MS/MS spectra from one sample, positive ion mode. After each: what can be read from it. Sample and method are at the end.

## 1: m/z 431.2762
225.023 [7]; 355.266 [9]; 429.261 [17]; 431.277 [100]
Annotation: Composition C24H40NaO5+; not identified further. A better scan would help confirm this. RT = 4.7 min

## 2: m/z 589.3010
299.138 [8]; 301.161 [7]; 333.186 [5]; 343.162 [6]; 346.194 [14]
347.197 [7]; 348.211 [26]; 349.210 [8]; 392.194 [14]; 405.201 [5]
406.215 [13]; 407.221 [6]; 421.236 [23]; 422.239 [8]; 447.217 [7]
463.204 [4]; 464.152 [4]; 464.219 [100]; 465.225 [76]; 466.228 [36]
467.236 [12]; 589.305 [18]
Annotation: C33H41N4O6+; most likely C33H40N4O6 as [M+H]+. No structure assigned. Class: Tetrapyrroles and derivatives. RT = 4.7 min.
Peaks: 589.305: C33H41N4O6+ (precursor) | 465.225: C26H31N3O5+• | 464.219: C26H30N3O5+ | 447.217: C28H31O5+ | 392.194: C20H28N2O6+• | 346.194: C24H26O2+• | 343.162: C14H23N4O6+ | 333.186: C23H25O2+
Chance of each structure for C33H40N4O6 [M+H]+: CC=C1C(=CC2=NC(=Cc3[nH]c(CC4NC(=O)C(CC)=C4C)c(C)c3CCC(=O)O)C(CCC(=O)O)=C2C)NC(=O)C1C (in silico): 13% | other: 87%

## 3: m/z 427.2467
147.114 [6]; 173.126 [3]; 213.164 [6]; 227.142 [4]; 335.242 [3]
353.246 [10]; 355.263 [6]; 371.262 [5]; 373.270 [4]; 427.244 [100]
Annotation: Ion formula probably C24H36NaO5+. A better scan would help confirm this. RT = 4.8 min

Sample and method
Species: Acinonyx jubatus
Instrument: maXis
Material: feces
Method: C18 UHPLC, maXis Q-TOF, positive mode
Extract: 50% methanol
Treatment: beef-only diet
Project: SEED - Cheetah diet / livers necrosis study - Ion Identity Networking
